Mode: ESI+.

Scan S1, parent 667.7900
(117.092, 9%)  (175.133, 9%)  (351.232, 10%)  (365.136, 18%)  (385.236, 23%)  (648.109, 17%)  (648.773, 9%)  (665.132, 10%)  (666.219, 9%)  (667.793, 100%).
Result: Reads as inorganic or metal-containing ion. A better scan would help confirm this. Confidence 0.66. Elutes at 9.9 min.

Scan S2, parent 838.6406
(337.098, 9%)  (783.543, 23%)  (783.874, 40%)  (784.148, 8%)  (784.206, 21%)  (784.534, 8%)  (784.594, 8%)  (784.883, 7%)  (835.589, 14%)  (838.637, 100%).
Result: Tentative composition C46H89NNaO10+. Another ion of the same compound would help confirm this. Elutes at 9.9 min.

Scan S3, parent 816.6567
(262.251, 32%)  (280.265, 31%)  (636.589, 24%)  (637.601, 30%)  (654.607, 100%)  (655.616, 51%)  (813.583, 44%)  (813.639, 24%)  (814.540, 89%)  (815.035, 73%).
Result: Tentative composition C46H90NO10+. Elutes at 9.9 min.

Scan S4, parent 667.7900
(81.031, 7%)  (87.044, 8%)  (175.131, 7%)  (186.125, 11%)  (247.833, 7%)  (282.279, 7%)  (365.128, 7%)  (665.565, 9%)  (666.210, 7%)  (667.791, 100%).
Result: Reads as inorganic or metal-containing ion. A better scan would help confirm this. Confidence 0.75. Elutes at 9.9 min.

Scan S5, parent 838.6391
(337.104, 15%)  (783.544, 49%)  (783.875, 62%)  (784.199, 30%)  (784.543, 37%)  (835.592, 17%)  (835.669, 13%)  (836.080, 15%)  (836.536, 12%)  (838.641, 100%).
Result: Tentative composition C46H89NNaO10+. Another ion of the same compound would help confirm this. Some main peaks are unassigned, so the spectrum may be mixed. Elutes at 9.9 min.

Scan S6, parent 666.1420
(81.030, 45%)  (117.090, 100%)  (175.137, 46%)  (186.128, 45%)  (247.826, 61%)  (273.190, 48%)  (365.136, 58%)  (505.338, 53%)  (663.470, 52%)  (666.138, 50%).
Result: Reads as inorganic or metal-containing ion. A better scan would help confirm this. Confidence 0.78. Elutes at 9.9 min.

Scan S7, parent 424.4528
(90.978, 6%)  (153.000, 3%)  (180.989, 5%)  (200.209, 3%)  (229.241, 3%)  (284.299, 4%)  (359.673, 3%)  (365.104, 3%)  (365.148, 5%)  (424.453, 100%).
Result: Tentative composition C28H58NO+. A better scan would help confirm this. Elutes at 9.9 min.

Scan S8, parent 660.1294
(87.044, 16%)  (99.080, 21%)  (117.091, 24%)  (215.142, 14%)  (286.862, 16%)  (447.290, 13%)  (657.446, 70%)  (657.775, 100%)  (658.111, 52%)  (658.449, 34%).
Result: Low-mass fragments fit 87.044 C4H7O2+. No formula scored well. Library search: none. Elutes at 9.9 min.

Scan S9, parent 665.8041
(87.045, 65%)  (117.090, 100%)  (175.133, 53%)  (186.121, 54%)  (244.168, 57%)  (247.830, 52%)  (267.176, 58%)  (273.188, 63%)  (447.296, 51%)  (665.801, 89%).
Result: Reads as inorganic or metal-containing ion. A better scan would help confirm this. Confidence 0.78. Elutes at 9.9 min.

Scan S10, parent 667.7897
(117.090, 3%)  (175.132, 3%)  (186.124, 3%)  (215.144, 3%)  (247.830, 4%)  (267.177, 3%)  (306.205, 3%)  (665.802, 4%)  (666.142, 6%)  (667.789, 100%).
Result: Reads as inorganic or metal-containing ion. A better scan would help confirm this. Confidence 0.78. Elutes at 10.0 min.

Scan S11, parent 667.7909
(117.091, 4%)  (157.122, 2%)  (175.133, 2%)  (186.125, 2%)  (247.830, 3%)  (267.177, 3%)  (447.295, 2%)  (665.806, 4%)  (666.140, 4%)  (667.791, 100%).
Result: Reads as inorganic or metal-containing ion. A better scan would help confirm this. Confidence 0.78. Elutes at 10.0 min.

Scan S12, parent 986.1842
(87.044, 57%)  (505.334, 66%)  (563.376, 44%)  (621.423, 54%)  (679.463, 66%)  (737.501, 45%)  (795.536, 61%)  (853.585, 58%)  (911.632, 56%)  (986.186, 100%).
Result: Low-mass fragments fit 87.044 C4H7O2+. No formula scored well. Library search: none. Elutes at 10.0 min.

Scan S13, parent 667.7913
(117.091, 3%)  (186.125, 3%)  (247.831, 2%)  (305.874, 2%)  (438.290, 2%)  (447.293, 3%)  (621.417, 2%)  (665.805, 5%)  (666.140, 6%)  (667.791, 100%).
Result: Reads as inorganic or metal-containing ion. A better scan would help confirm this. Confidence 0.78. Elutes at 10.0 min.

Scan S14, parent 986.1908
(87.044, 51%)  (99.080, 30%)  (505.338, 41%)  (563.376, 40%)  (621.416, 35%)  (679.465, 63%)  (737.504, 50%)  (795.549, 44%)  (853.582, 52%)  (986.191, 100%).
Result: Low-mass fragments fit 87.044 C4H7O2+. No formula scored well. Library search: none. Elutes at 10.0 min.

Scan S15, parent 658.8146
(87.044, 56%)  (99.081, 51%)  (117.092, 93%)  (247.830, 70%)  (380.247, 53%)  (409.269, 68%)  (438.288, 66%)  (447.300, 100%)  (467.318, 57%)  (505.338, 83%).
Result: Low-mass fragments fit 117.092 C6H13O2+, 99.081 C6H11O+, 87.044 C4H7O2+. No formula scored well. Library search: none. Elutes at 10.0 min.

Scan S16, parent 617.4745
(301.143, 9%)[C18H21O4+]  (303.196, 20%)[C19H27O3+]  (333.206, 100%)[C20H29O4+]  (334.213, 27%)[C20H30O4+•]  (515.313, 11%)  (614.419, 16%)  (615.355, 16%)  (615.437, 21%)  (615.571, 20%)  (617.480, 76%)[precursor].
Result: Tentative composition C38H65O6+. A better scan would help confirm this. Confidence 0.78. Elutes at 10.0 min.
Structure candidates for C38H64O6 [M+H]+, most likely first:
  C=C1CC2OC2C2(CCC(C(=CC=CC(C)(C)O)COC(=O)CCCCCCCCCCCCCCCCC)C1CO)CO2: 15%
  something else: 85%

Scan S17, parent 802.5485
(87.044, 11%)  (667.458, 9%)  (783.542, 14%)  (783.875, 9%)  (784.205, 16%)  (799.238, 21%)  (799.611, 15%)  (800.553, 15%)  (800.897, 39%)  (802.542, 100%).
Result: Low-mass fragments fit 87.044 C4H7O2+. No formula scored well. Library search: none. Elutes at 10.0 min.

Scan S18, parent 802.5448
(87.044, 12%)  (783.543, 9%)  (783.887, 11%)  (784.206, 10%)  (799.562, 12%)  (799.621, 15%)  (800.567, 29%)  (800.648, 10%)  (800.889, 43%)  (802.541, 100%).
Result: Low-mass fragments fit 87.044 C4H7O2+. No formula scored well. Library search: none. Elutes at 10.1 min.

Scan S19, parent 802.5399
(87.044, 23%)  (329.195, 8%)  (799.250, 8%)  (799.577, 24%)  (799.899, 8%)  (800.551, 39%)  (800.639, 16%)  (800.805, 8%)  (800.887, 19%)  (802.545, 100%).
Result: Low-mass fragments fit 87.044 C4H7O2+. No formula scored well. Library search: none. Elutes at 10.1 min.

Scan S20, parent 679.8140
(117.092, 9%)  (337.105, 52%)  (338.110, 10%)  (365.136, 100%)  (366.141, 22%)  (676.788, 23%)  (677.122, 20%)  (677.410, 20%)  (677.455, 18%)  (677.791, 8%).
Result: Low-mass fragments fit 117.092 C6H13O2+. No formula scored well. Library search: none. Elutes at 10.2 min.

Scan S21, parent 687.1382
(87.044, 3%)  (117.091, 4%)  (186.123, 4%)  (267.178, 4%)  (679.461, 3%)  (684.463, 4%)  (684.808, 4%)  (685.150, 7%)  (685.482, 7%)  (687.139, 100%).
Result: Low-mass fragments fit 117.091 C6H13O2+, 87.044 C4H7O2+. No formula scored well. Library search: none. Elutes at 10.2 min.

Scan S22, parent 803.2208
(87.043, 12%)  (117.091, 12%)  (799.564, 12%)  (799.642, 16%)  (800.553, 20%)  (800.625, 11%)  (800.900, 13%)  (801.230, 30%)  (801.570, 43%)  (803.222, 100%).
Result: Low-mass fragments fit 87.043 C4H7O2+. No formula scored well. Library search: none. Elutes at 10.2 min.

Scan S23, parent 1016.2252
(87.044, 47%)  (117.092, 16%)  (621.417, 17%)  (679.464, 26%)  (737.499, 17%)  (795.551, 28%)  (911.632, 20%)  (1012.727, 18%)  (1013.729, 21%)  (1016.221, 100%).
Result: Low-mass fragments fit 87.044 C4H7O2+. No formula scored well. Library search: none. Elutes at 10.2 min.

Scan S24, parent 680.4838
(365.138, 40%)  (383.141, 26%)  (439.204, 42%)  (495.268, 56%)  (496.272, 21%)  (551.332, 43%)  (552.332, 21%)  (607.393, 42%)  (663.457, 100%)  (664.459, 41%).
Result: Tentative composition C42H67NO4P+. A better scan would help confirm this. Elutes at 10.3 min.

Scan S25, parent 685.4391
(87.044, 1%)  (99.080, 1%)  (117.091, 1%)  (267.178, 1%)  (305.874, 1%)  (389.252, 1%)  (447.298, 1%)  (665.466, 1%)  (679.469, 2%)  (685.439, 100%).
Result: Tentative composition C42H63NaO4P+. Another ion of the same compound would help confirm this. Elutes at 10.3 min.

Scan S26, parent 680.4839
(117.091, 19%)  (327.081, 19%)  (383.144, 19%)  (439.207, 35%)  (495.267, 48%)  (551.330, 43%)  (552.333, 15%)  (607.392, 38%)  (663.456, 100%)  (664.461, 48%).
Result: Precursor loses NH3 to 663.456. Low-mass fragments fit 117.091 C6H13O2+. Candidate ion formulas, none certain: C37H66N3O8+ (score 0.49, explains 82%). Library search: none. Elutes at 10.3 min.

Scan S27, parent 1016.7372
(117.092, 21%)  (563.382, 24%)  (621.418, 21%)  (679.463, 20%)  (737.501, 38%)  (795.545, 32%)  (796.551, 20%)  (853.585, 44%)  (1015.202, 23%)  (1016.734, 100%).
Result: No formula scored well. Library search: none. Elutes at 10.3 min.

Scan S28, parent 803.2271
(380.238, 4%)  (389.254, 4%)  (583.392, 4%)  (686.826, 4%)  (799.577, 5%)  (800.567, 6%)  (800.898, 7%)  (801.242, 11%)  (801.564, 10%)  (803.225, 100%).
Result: No formula scored well. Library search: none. Elutes at 10.3 min.

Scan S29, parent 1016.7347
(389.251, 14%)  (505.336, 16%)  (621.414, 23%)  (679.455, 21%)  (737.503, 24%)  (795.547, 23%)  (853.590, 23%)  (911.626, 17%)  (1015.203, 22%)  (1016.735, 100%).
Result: No formula scored well. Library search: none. Elutes at 10.3 min.

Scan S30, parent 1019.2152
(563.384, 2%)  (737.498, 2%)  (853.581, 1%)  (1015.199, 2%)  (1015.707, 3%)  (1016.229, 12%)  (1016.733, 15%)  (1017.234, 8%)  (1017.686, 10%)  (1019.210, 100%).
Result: No formula scored well. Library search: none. Elutes at 10.3 min.

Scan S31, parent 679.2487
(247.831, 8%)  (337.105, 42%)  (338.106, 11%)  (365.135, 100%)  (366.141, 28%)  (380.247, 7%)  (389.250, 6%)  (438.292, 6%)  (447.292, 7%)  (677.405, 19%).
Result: Tentative composition C35H35N8O5S+. A better scan would help confirm this. Confidence 0.69. Elutes at 10.4 min.
Structure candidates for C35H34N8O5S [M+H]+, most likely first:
  [C-]#[N+]C(=Cc1cc2c(s1)-c1ccc(N(C)CCOC(=O)NCc3ccc(COc4nc(N)nc5nc[nH]c45)cc3)cc1C2(C)C)C(=O)OC: 13%
  COC(=O)C(C#N)=Cc1cc2c(s1)-c1ccc(N(C)CCOC(=O)NCc3ccc(COc4nc(N)nc5nc[nH]c45)cc3)cc1C2(C)C: 8%
  something else: 79%

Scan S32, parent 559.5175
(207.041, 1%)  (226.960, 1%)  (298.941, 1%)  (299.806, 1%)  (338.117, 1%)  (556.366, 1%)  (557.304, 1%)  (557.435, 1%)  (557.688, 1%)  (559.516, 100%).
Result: Ion formula C34H68N2NaO2+; adduct and structure open. Another ion of the same compound would help confirm this. Elutes at 10.4 min.

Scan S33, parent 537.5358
(90.977, 4%)  (254.252, 3%)  (281.294, 15%)[C18H37N2+]  (282.280, 100%)[C18H36NO+]  (283.280, 21%)  (284.283, 4%)  (299.302, 22%)  (300.312, 7%)  (337.096, 3%)  (537.534, 29%)[precursor].
Result: [M+H]+ of C34H68N2O2; a weak lead is N-[2-(hexadecanoylamino)ethyl]hexadecanamide, CCCCCCCCCCCCCCCC(=O)NCCNC(=O)CCCCCCCCCCCCCCC or something close to it. A better scan would help confirm this. Confidence 0.70. Elutes at 10.4 min.
Structure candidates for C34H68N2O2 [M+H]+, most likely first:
  N-[2-(hexadecanoylamino)ethyl]hexadecanamide, CCCCCCCCCCCCCCCC(=O)NCCNC(=O)CCCCCCCCCCCCCCC: 70%
  something else: 30%

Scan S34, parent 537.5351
(281.296, 17%)[C18H37N2+]  (282.278, 100%)[C18H36NO+]  (283.282, 17%)  (284.285, 3%)  (299.305, 20%)[C18H39N2O+]  (300.309, 3%)  (537.534, 54%)[precursor].
Result: [M+H]+ of C34H68N2O2; a weak lead is N-[2-(hexadecanoylamino)ethyl]hexadecanamide, CCCCCCCCCCCCCCCC(=O)NCCNC(=O)CCCCCCCCCCCCCCC or something close to it. Likely class: Fatty Acyls. Confidence 0.68. Elutes at 10.4 min.
Structure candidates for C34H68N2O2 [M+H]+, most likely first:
  N-[2-(hexadecanoylamino)ethyl]hexadecanamide, CCCCCCCCCCCCCCCC(=O)NCCNC(=O)CCCCCCCCCCCCCCC: 68%
  something else: 32%

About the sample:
Organism: Homo sapiens
Instrument: maXis
Study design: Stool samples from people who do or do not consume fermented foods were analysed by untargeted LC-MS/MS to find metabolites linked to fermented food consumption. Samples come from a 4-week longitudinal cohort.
Sample metadata: material: feces
Project: Danone fermentation study
